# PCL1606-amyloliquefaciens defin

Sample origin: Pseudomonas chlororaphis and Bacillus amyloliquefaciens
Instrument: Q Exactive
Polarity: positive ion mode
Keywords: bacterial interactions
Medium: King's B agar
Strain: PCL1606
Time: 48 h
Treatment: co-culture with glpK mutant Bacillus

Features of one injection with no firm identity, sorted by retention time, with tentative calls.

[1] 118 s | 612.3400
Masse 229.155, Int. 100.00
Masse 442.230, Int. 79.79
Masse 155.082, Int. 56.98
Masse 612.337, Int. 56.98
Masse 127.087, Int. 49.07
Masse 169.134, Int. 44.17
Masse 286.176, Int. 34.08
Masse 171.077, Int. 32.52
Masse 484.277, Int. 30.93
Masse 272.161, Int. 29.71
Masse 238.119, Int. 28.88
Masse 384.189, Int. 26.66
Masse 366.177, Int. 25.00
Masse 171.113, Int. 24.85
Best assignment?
Fragments with one fitting formula: 171.113 C8H15N2O2+, 171.077 C7H11N2O3+, 169.134 C9H17N2O+, 155.082 C7H11N2O2+, 127.087 C6H11N2O+. Ranked ion formulas (unconfirmed): C32H46N5O7+ (score 0.11, explains 100%).

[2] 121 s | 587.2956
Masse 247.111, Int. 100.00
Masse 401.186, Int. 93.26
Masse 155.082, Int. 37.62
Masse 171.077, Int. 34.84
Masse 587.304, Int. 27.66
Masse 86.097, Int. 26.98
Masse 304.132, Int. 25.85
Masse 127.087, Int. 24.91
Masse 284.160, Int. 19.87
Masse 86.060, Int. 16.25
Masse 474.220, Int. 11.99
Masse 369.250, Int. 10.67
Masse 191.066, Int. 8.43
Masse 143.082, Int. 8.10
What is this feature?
Fragments with one fitting formula: 171.077 C7H11N2O3+, 155.082 C7H11N2O2+, 143.082 C6H11N2O2+, 127.087 C6H11N2O+, 86.097 C5H12N+, 86.060 C4H8NO+.

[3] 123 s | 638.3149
Masse 187.108, Int. 100.00 = C8H15N2O3+
Masse 357.177, Int. 82.37
Masse 86.060, Int. 16.69 = C4H8NO+
Masse 171.076, Int. 14.60 = C7H11N2O3+
Masse 244.129, Int. 13.11 = C10H18N3O4+
Masse 86.097, Int. 11.31 = C5H12N+
Masse 143.082, Int. 8.12 = C6H11N2O2+
Masse 155.082, Int. 7.81 = C7H11N2O2+
Masse 127.087, Int. 5.19 = C6H11N2O+
Masse 395.192, Int. 3.56
Masse 452.213, Int. 3.50
Masse 268.129, Int. 3.15
Masse 424.219, Int. 3.09
Masse 339.166, Int. 2.86
Which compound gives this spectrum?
Ion C28H44N7O10+, likely [M+H]+ of C28H43N7O10; structure open.

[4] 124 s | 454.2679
Masse 229.155, Int. 100.00 = C11H21N2O3+
Masse 155.082, Int. 71.73 = C7H11N2O2+
Masse 454.267, Int. 64.16 = precursor
Masse 127.087, Int. 54.30 = C6H11N2O+
Masse 286.176, Int. 45.80 = C13H24N3O4+
Masse 141.102, Int. 39.72 = C7H13N2O+
Masse 383.229, Int. 30.74 = C18H31N4O5+ loss of C3H5NO
Masse 169.097, Int. 25.63 = C8H13N2O2+
Masse 393.214, Int. 17.64 = C19H29N4O5+ loss of C2H7NO
Masse 436.256, Int. 9.81 = C21H34N5O5+ loss of H2O
Masse 226.119, Int. 9.62 = C10H16N3O3+
Masse 165.066, Int. 7.06 = C8H9N2O2+
Masse 208.108, Int. 5.81 = C10H14N3O2+
Masse 86.097, Int. 5.26 = C5H12N+
Which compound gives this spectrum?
Ion C21H36N5O6+, likely [M+H]+ of C21H35N5O6; structure open.

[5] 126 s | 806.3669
Masse 171.077, Int. 100.00 = C7H11N2O3+
Masse 602.279, Int. 71.48 = C24H40N7O11+
Masse 242.114, Int. 57.67 = C10H16N3O4+
Masse 86.060, Int. 51.37 = C4H8NO+
Masse 357.141, Int. 33.57
Masse 143.082, Int. 31.45 = C6H11N2O2+
Masse 188.103, Int. 21.80 = C7H14N3O3+
Masse 414.162, Int. 16.85
Masse 272.124, Int. 14.50 = C11H18N3O5+
Masse 214.119, Int. 13.73 = C9H16N3O3+
Masse 120.081, Int. 13.72 = C8H10N+
Masse 513.231, Int. 13.39
Masse 485.236, Int. 13.24
Masse 467.224, Int. 12.13
Best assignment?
Ion C35H52N9O13+, likely [M+H]+ of C35H51N9O13; structure open.
Structure candidates for C35H51N9O13 [M+H]+, most likely first: CC(NC(=O)C(NC(=O)CNC(=O)C(CC(=O)O)NC(=O)C(C)NC(=O)CNC(=O)C1CC(O)CN1C(=O)C(Cc1ccccc1)NC(=O)CN)C(C)C)C(=O)O (in silico), p=0.14; none of these, p=0.86

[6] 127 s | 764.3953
Masse 764.392, Int. 100.00 = precursor
Masse 636.334, Int. 27.47
Masse 420.258, Int. 12.65
Masse 719.371, Int. 7.69 = C31H52N8NaO10+ loss of CH3NO
Masse 399.224, Int. 7.06
Masse 302.172, Int. 6.98
Masse 171.077, Int. 6.89 = C7H11N2O3+
Masse 86.060, Int. 6.15 = C4H8NO+
Masse 127.087, Int. 5.74 = C6H11N2O+
Masse 579.310, Int. 2.71
Masse 590.330, Int. 2.67
Masse 747.366, Int. 2.60 = C32H52N8NaO11+ loss of NH3
Masse 155.081, Int. 2.44 = C7H11N2O2+
Masse 143.082, Int. 2.07 = C6H11N2O2+
What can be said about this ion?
Ion formula probably C32H55N9NaO11+. Another ion of the same compound would help confirm this.

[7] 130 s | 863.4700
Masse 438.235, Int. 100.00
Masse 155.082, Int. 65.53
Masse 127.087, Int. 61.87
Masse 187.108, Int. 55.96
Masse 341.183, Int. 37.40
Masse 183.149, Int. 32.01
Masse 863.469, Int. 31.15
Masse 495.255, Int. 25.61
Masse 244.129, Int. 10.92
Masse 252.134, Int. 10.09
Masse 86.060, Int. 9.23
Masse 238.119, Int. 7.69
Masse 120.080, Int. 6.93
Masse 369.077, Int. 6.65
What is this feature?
Fragments with one fitting formula: 155.082 C7H11N2O2+, 127.087 C6H11N2O+, 120.080 C8H10N+, 86.060 C4H8NO+.

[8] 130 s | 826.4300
Masse 656.325, Int. 100.00 = C28H46N7O11+
Masse 86.060, Int. 61.38 = C4H8NO+
Masse 826.435, Int. 36.91 = precursor
Masse 171.076, Int. 32.50 = C7H11N2O3+
Masse 143.082, Int. 23.72 = C6H11N2O2+
Masse 543.273, Int. 20.07
Masse 86.097, Int. 17.68 = C5H12N+
Masse 127.087, Int. 15.48 = C6H11N2O+
Masse 373.209, Int. 15.37
Masse 284.124, Int. 14.26 = C12H18N3O5+
Masse 227.104, Int. 13.20
Masse 171.113, Int. 13.12 = C8H15N2O2+
Masse 157.096, Int. 13.02 = C7H13N2O2+
Masse 155.082, Int. 12.43 = C7H11N2O2+
Annotation?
Ion C36H60N9O13+, likely [M+H]+ of C36H59N9O13; structure open.

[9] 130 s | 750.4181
Masse 750.414, Int. 100.00 = precursor
Masse 155.082, Int. 81.79 = C7H11N2O2+
Masse 127.087, Int. 53.56 = C6H11N2O+
Masse 169.134, Int. 36.94 = C9H17N2O+
Masse 226.119, Int. 31.49 = C10H16N3O3+
Masse 215.139, Int. 29.05 = C10H19N2O3+
Masse 272.161, Int. 24.01 = C12H22N3O4+
Masse 479.264, Int. 21.15
Masse 594.321, Int. 19.30 = C22H44N9O10+
Masse 283.139, Int. 18.75
Masse 536.283, Int. 18.36 = C24H38N7O7+
Masse 337.188, Int. 17.05
Masse 468.282, Int. 15.04
Masse 254.150, Int. 14.82 = C12H20N3O3+
Best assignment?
Ion C34H56N9O10+, likely [M+H]+ of C34H55N9O10; structure open.
Structure candidates for C34H55N9O10 [M+H]+, most likely first: CC(NC(=O)C1CCCN1C(=O)CN)C(=O)NCC(=O)N1CCCC1C(=O)NC(C(=O)NCC(=O)N1CCCC1C(=O)NC(C(=O)O)C(C)C)C(C)C (in silico), p=0.21; none of these, p=0.79

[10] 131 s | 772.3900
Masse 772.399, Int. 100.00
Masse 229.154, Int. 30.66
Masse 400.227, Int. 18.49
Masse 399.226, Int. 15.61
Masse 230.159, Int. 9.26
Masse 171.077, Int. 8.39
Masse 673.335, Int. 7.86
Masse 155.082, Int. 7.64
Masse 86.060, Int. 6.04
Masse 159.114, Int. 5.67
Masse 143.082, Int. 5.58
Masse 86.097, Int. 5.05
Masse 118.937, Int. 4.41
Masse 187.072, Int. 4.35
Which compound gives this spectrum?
Fragments with one fitting formula: 143.082 C6H11N2O2+, 86.097 C5H12N+, 86.060 C4H8NO+.

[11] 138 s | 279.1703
Masse 86.097, Int. 100.00 = C5H12N+
Masse 120.081, Int. 26.07 = C8H10N+
Masse 204.044, Int. 13.46
Masse 166.086, Int. 13.44 = C9H12NO2+
Masse 124.087, Int. 6.67
Masse 279.170, Int. 6.40 = precursor
Masse 156.011, Int. 4.61
Masse 108.044, Int. 2.92
Annotation?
Tentatively H-Leu-Phe-OH, CC(C)CC(N)C(=O)NC(Cc1ccccc1)C(=O)O or a related isomer (C15H22N2O3, [M+H]+).
Structure candidates for C15H22N2O3 [M+H]+, most likely first: H-Ile-Phe, CCC(C)C(N)C(=O)NC(Cc1ccccc1)C(=O)O, p=0.16; H-Leu-Phe-OH, CC(C)CC(N)C(=O)NC(Cc1ccccc1)C(=O)O, p=0.12; none of these, p=0.72

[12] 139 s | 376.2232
Masse 116.071, Int. 100.00 = C5H10NO2+
Masse 120.081, Int. 91.26 = C8H10N+
Masse 233.165, Int. 57.67 = C14H21N2O+
Masse 86.097, Int. 35.42 = C5H12N+
Masse 261.160, Int. 16.46 = C15H21N2O2+
Masse 229.155, Int. 3.20
Identity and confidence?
Tentatively Leu-Phe-Pro, CC(C)CC(N)C(=O)NC(Cc1ccccc1)C(=O)N1CCCC1C(=O)O or a related isomer (C20H29N3O4, [M+H]+). Likely class: Carboxylic acids and derivatives.
Structure candidates for C20H29N3O4 [M+H]+, most likely first: Leu-Phe-Pro, CC(C)CC(N)C(=O)NC(Cc1ccccc1)C(=O)N1CCCC1C(=O)O, p=0.25; Ile-Phe-Pro, CCC(C)C(N)C(=O)NC(Cc1ccccc1)C(=O)N1CCCC1C(=O)O, p=0.09; Phe-Leu-Pro, CC(C)CC(NC(=O)C(N)Cc1ccccc1)C(=O)N1CCCC1C(=O)O, p=0.04; Phe-Ile-Pro, CCC(C)C(NC(=O)C(N)Cc1ccccc1)C(=O)N1CCCC1C(=O)O, p=0.04; none of these, p=0.58

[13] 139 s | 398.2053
Masse 398.205, Int. 100.00 = precursor
Masse 301.152, Int. 54.05 = C15H22N2NaO3+ loss of C5H7NO
Masse 138.053, Int. 16.67 = C5H9NNaO2+
Masse 188.068, Int. 11.40 = C9H11NNaO2+
Masse 142.063, Int. 5.19 = C8H9NNa+
Masse 154.084, Int. 2.06
Masse 251.136, Int. 1.49
Masse 120.081, Int. 1.37
What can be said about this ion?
Tentatively Phe-Leu-Pro, CC(C)CC(NC(=O)C(N)Cc1ccccc1)C(=O)N1CCCC1C(=O)O or a related isomer (C20H29N3O4, [M+Na]+). Likely class: Carboxylic acids and derivatives.
Structure candidates for C20H29N3O4 [M+Na]+, most likely first: Phe-Ile-Pro, CCC(C)C(NC(=O)C(N)Cc1ccccc1)C(=O)N1CCCC1C(=O)O, p=0.10; Phe-Leu-Pro, CC(C)CC(NC(=O)C(N)Cc1ccccc1)C(=O)N1CCCC1C(=O)O, p=0.10; none of these, p=0.80

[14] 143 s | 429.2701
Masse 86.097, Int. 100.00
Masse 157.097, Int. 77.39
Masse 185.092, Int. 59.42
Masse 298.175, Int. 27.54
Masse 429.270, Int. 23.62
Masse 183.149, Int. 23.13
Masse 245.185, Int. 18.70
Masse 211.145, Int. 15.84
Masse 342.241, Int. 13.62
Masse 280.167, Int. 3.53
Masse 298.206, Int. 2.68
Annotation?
Fragments with one fitting formula: 157.097 C7H13N2O2+, 86.097 C5H12N+.

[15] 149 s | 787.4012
Masse 203.103, Int. 100.00 = C8H15N2O4+
Masse 373.172, Int. 62.50
Masse 155.081, Int. 52.59 = C7H11N2O2+
Masse 787.399, Int. 40.23 = precursor
Masse 302.149, Int. 32.23
Masse 120.081, Int. 26.32 = C8H10N+
Masse 171.076, Int. 20.96 = C7H11N2O3+
Masse 217.134, Int. 20.85 = C13H17N2O+
Masse 387.239, Int. 16.83
Masse 268.166, Int. 16.15 = C13H22N3O3+
Masse 86.060, Int. 13.83 = C4H8NO+
Masse 245.128, Int. 13.17 = C14H17N2O2+
Masse 127.087, Int. 12.01 = C6H11N2O+
Masse 260.124, Int. 11.78 = C10H18N3O5+
Identity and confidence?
Ion formula probably C37H55N8O11+.

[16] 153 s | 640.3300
Masse 359.193, Int. 100.00
Masse 171.076, Int. 92.14 = C7H11N2O3+
Masse 86.060, Int. 54.25 = C4H8NO+
Masse 86.097, Int. 53.66 = C5H12N+
Masse 452.213, Int. 45.02 = C20H30N5O7+
Masse 143.081, Int. 32.13 = C6H11N2O2+
Masse 424.220, Int. 25.71 = C19H30N5O6+
Masse 256.166, Int. 24.94 = C12H22N3O3+
Masse 284.160, Int. 21.07 = C13H22N3O4+
Masse 395.193, Int. 15.75
Masse 189.124, Int. 13.96 = C8H17N2O3+
Masse 171.113, Int. 10.56 = C8H15N2O2+
Masse 143.118, Int. 5.72 = C7H15N2O+
Masse 282.146, Int. 5.07
Annotation?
Ion C28H46N7O10+, likely [M+H]+ of C28H45N7O10; structure open.

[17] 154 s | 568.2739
Masse 568.275, Int. 100.00 = precursor
Masse 409.222, Int. 17.40
Masse 455.226, Int. 17.32 = C22H32N4NaO5+
Masse 342.143, Int. 12.27 = C16H21N3NaO4+
Masse 421.208, Int. 6.01
Masse 477.220, Int. 4.21
Masse 419.191, Int. 2.83 = C18H28N4NaO6+
Masse 324.133, Int. 2.62 = C16H19N3NaO3+
Masse 378.163, Int. 2.31 = C16H25N3NaO6+
Masse 318.168, Int. 2.24
Masse 265.115, Int. 1.21
Masse 195.074, Int. 0.97 = C7H12N2NaO3+
Masse 550.258, Int. 0.96
Masse 364.169, Int. 0.96
What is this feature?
Ion C27H39N5NaO7+, likely [M+Na]+ of C27H39N5O7; structure open.

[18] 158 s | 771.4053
Masse 203.103, Int. 100.00 = C8H15N2O4+
Masse 357.177, Int. 72.75
Masse 155.082, Int. 68.02 = C7H11N2O2+
Masse 771.404, Int. 44.70 = precursor
Masse 302.149, Int. 34.72 = C16H20N3O3+
Masse 260.124, Int. 28.52 = C10H18N3O5+
Masse 127.087, Int. 23.97 = C6H11N2O+
Masse 387.240, Int. 22.69 = C21H31N4O3+
Masse 268.166, Int. 19.68 = C13H22N3O3+
Masse 120.081, Int. 19.62 = C8H10N+
Masse 245.128, Int. 15.62 = C14H17N2O2+
Masse 217.134, Int. 14.90 = C13H17N2O+
Masse 242.114, Int. 12.46
Masse 240.171, Int. 9.88 = C12H22N3O2+
Which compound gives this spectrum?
Ion formula probably C37H55N8O10+.

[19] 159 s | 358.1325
Masse 199.112, Int. 100.00 = C14H15O+
Masse 241.122, Int. 34.50
Masse 86.097, Int. 25.78
Masse 183.081, Int. 24.46 = C13H11O+
Masse 171.117, Int. 21.85 = C13H15+
Masse 201.091, Int. 20.04 = C13H13O2+
Masse 199.180, Int. 16.47
Masse 181.102, Int. 15.76 = C14H13+
Masse 155.086, Int. 11.04 = C12H11+
Masse 129.070, Int. 9.80 = C10H9+
Masse 223.111, Int. 9.78
Masse 195.117, Int. 8.84 = C15H15+
Masse 259.133, Int. 6.26 = C16H19O3+ loss of H5NO3S
Masse 227.175, Int. 5.12
Annotation?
Ion formula probably C16H24NO6S+.

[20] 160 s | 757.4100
Masse 302.171, Int. 100.00 = C13H24N3O5+
Masse 86.060, Int. 42.11 = C4H8NO+
Masse 171.077, Int. 36.33 = C7H11N2O3+
Masse 255.134, Int. 20.50 = C12H19N2O4+
Masse 86.097, Int. 19.25 = C5H12N+
Masse 187.071, Int. 18.30 = C7H11N2O4+
Masse 227.139, Int. 16.93 = C11H19N2O3+
Masse 456.246, Int. 16.37
Masse 143.082, Int. 15.78 = C6H11N2O2+
Masse 428.251, Int. 15.50
Masse 286.139, Int. 11.34 = C12H20N3O5+
Masse 143.118, Int. 10.54 = C7H15N2O+
Masse 343.162, Int. 9.24
Masse 189.123, Int. 9.23 = C8H17N2O3+
Identity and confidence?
Ion formula probably C33H57N8O12+.

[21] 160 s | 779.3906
Masse 779.391, Int. 100.00 = precursor
Masse 480.244, Int. 40.55
Masse 666.307, Int. 19.71
Masse 593.330, Int. 17.81
Masse 264.168, Int. 3.49 = C12H23N3NaO2+
Masse 423.219, Int. 3.31
Masse 613.087, Int. 2.75
Masse 653.448, Int. 2.73
Which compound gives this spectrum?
Ion formula probably C33H56N8NaO12+. Another ion of the same compound would help confirm this.

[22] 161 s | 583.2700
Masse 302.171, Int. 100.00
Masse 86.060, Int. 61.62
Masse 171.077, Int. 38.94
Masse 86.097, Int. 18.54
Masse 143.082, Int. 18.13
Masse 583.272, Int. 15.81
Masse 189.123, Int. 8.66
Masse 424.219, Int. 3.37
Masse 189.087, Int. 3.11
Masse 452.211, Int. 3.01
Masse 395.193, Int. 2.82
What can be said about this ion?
Fragments with one fitting formula: 171.077 C7H11N2O3+, 143.082 C6H11N2O2+, 86.097 C5H12N+, 86.060 C4H8NO+.

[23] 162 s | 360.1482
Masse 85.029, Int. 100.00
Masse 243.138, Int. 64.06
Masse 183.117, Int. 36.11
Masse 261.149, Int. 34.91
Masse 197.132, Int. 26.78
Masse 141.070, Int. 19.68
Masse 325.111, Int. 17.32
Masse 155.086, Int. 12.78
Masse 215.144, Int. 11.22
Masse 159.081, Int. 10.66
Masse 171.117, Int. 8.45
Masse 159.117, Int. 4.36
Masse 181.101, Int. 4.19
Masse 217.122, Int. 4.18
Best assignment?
Precursor loses H2O + NH3 to 325.111. Fragments with one fitting formula: 171.117 C13H15+, 155.086 C12H11+, 141.070 C11H9+, 85.029 C4H5O2+.

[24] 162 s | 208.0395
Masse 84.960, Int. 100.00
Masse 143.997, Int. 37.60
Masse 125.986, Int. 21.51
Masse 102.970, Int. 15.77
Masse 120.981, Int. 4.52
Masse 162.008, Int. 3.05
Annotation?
Reads as calcium adduct ion (CaC7H10N3O2+).

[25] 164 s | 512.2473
Masse 512.248, Int. 100.00 = precursor
Masse 399.164, Int. 93.51 = C18H24N4NaO5+
Masse 342.141, Int. 10.64
Masse 195.074, Int. 3.59
Masse 308.158, Int. 2.01
Annotation?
Ion formula probably C24H35N5NaO6+.

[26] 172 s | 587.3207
Masse 155.082, Int. 100.00 = C7H11N2O2+
Masse 268.165, Int. 43.36 = C13H22N3O3+
Masse 472.256, Int. 24.80 = C24H34N5O5+
Masse 444.261, Int. 24.66 = C23H34N5O4+
Masse 172.108, Int. 22.31 = C7H14N3O2+
Masse 383.229, Int. 22.06 = C18H31N4O5+
Masse 86.097, Int. 21.08 = C5H12N+
Masse 120.081, Int. 17.22 = C8H10N+
Masse 116.071, Int. 12.12 = C5H10NO2+
Masse 240.171, Int. 12.02 = C12H22N3O2+
Masse 177.102, Int. 11.16 = C10H13N2O+
Masse 127.087, Int. 10.33 = C6H11N2O+
Masse 229.155, Int. 7.89 = C11H21N2O3+
Masse 359.171, Int. 7.68 = C18H23N4O4+
Annotation?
Ion C29H43N6O7+, likely [M+H]+ of C29H42N6O7; structure open.
Structure candidates for C29H42N6O7 [M+H]+, most likely first: CCC(C)C(NC(=O)CNC(=O)C1CCCN1C(=O)C(Cc1ccccc1)NC(=O)CN)C(=O)N1CCCC1C(=O)O (in silico), p=0.09; CC(C)CC(NC(=O)CNC(=O)C1CCCN1C(=O)C(Cc1ccccc1)NC(=O)CN)C(=O)N1CCCC1C(=O)O (in silico), p=0.04; none of these, p=0.87

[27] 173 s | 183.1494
Masse 156.138, Int. 100.00 = C9H18NO+ loss of HCN
Masse 113.964, Int. 66.06
Masse 100.076, Int. 40.62 = C5H10NO+ loss of C5H9N
Masse 131.974, Int. 21.20
Masse 159.969, Int. 19.24
Masse 141.959, Int. 19.19
Masse 183.149, Int. 14.64 = precursor
Masse 90.948, Int. 12.26
Masse 85.065, Int. 8.75 = C5H9O+ loss of C5H10N2
Masse 148.977, Int. 5.73
Masse 83.049, Int. 4.57 = C5H7O+
Masse 130.966, Int. 4.00
Masse 88.932, Int. 2.76
Masse 106.943, Int. 2.69
Which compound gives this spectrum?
Ion formula probably C10H19N2O+. May be an in-source fragment.

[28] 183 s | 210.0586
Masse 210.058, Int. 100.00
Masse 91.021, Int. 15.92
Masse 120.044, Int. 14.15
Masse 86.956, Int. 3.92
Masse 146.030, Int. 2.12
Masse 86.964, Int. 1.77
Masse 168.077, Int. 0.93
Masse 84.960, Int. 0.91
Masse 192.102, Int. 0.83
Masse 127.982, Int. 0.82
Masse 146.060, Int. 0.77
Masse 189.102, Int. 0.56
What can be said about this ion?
Ranked ion formulas (unconfirmed): C10H12NO2S+ (score 0.83, explains 48%). Top candidate: [M+H]+ of C10H11NO2S. Assuming C10H12NO2S+: assigned ions: 146.060 C9H8NO+, 120.044 C7H6NO+, 91.021 C3H7OS+.

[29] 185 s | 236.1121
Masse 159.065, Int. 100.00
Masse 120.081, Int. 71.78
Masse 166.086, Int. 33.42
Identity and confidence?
Fragments with one fitting formula: 159.065 C7H11O4+, 120.081 C8H10N+. Ranked ion formulas (unconfirmed): C9H18NO6+ (score 0.45, explains 100%).
